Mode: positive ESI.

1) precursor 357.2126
**VERY STRONG, >60%** 86.098
**STRONG, 25-60%** 131.119 [C6H15N2O+] 208.096 [C11H14NO3+] 225.124 [C11H17N2O3+] 242.150 [C11H20N3O3+]
**MEDIUM, 5-25%** 70.068 83.062 84.046 116.072 152.107 [C9H14NO+] 214.155 [C10H20N3O2+] 226.118 [C10H16N3O3+] 227.103 [C10H15N2O4+]
**WEAK, <5%** 56.054 69.072 96.046 101.072 124.040 [C6H6NO2+] 124.114 129.067 136.112 166.087 [C9H12NO2+] 173.098 180.109 181.098 197.129 [C10H17N2O2+] 209.096 244.122 323.164 357.214 [C16H29N4O5+ (precursor)]
Annotation: Ion C16H29N4O5+, likely [M+H]+ of C16H28N4O5; structure open. Elutes at 2.5 min.
Structure candidates for C16H28N4O5 [M+H]+, most likely first: Ile-Gln-Pro, CCC(C)C(N)C(=O)NC(CCC(N)=O)C(=O)N1CCCC1C(=O)O (0.28); Leu-Gln-Pro, CC(C)CC(N)C(=O)NC(CCC(N)=O)C(=O)N1CCCC1C(=O)O (0.06); not listed (0.66)

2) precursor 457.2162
**VERY STRONG, >60%** 373.174 [C20H25N2O5+]
**STRONG, 25-60%** 229.155 [C11H21N2O3+] 421.198 [C21H29N2O7+]
**MEDIUM, 5-25%** 70.067 86.098 116.070 [C5H10NO2+] 164.108 [C10H14NO+] 212.128 [C11H18NO3+] 214.083 230.142 [C14H18N2O+•] 244.120 295.157 308.113 [C15H18NO6+] 327.160 [C20H23O4+] 403.188 [C21H27N2O6+] 439.188 439.212 457.211
**WEAK, <5%** 96.046 98.099 108.046 128.112 148.077 165.055 170.115 182.083 190.104 196.055 196.139 228.140 230.163 245.133 247.119 260.084 260.096 371.976
Annotation: Best ion formula, uncertain: C21H33N2O9+. Elutes at 2.5 min.

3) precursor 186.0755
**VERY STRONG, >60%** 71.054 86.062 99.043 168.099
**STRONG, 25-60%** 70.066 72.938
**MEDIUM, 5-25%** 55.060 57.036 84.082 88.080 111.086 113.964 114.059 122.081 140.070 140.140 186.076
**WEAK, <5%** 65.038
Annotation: Ion C8H12NO4+, likely [M+H]+ of C8H11NO4; structure open. Much of the strong signal is not assigned to this ion. Elutes at 2.5 min.

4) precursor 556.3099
**VERY STRONG, >60%** 244.129
**MEDIUM, 5-25%** 70.067 130.048 147.076 [C5H11N2O3+] 166.050 [C8H8NO3+] 183.077 [C8H11N2O3+] 200.102 227.108 [C15H15O2+] 357.217 [C21H29N2O3+] 556.311 [C24H42N7O8+ (precursor)]
**WEAK, <5%** 84.043 86.097 89.072 129.069 183.148 226.114 232.102 233.105 250.152 313.175 313.192 357.198 377.142
Annotation: Best ion formula, uncertain: C24H42N7O8+. Elutes at 2.5 min.

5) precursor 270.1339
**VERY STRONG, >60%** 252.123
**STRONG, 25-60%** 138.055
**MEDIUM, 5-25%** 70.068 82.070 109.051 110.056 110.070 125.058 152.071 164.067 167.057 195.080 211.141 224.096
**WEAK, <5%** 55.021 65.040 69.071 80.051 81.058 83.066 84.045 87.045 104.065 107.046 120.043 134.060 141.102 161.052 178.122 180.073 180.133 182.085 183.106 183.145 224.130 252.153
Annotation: Formula candidates: C13H20NO5+ (51% of fragment height). The first would be C13H19NO5 as [M+H]+. Under C13H20NO5+: main product ions: 252.123 C13H18NO4+, 152.071 C8H10NO2+, 138.055 C7H8NO2+, 84.045 C4H6NO+, 69.071 C5H9+. Losses from the precursor: H2O to 252.123. Elutes at 2.5 min.

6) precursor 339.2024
**VERY STRONG, >60%** 226.118 [C10H16N3O3+]
**STRONG, 25-60%** 70.067 339.198
**MEDIUM, 5-25%** 86.099 182.082 [C9H12NO3+] 183.146
**WEAK, <5%** 72.081 72.086 84.045 84.080 87.102 98.060 106.064 110.072 119.049 136.022 136.072 [C3H10N3O3+] 166.059 177.071 180.065 183.116 208.009 208.052 211.141 211.157 226.074 226.088 232.097 235.101 240.102 257.107 261.082 268.039 280.096 304.167
Annotation: Best ion formula, uncertain: C16H27N4O4+. Likely class: Carboxylic acids and derivatives. Elutes at 2.5 min.

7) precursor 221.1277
**VERY STRONG, >60%** 108.045 [C6H6NO+] 221.129 [C12H17N2O2+ (precursor)]
**STRONG, 25-60%** 130.065 [C9H8N+]
**MEDIUM, 5-25%** 53.041 55.018 [C3H3O+] 69.071 [C5H9+] 77.041 80.054 103.057 120.056 121.074 125.072 [C6H9N2O+] 147.059 151.053 158.059 [C10H8NO+] 164.105 175.124 [C11H15N2+] 186.971
**WEAK, <5%** 55.057 57.071 57.935 65.042 67.055 [C5H7+] 68.014 69.034 91.058 95.090 97.066 107.065 117.064 121.094 125.067 131.000 146.060 [C9H8NO+] 148.098 165.062
Annotation: Ion C12H17N2O2+, likely [M+H]+ of C12H16N2O2; structure open. Elutes at 2.6 min.

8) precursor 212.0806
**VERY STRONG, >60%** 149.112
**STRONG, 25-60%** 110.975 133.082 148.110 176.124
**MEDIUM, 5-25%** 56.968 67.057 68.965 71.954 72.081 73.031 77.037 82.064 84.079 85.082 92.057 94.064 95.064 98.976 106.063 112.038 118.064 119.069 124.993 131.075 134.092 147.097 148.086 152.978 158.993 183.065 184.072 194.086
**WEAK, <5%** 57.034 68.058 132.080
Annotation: Fragments with one fitting formula: 72.081 C4H10N+. Elutes at 2.6 min.

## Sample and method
Source given for the study: vinegar
Instrument: Agilent 5977B,  TripleTOF5600
Material: commercial vinegar
Title: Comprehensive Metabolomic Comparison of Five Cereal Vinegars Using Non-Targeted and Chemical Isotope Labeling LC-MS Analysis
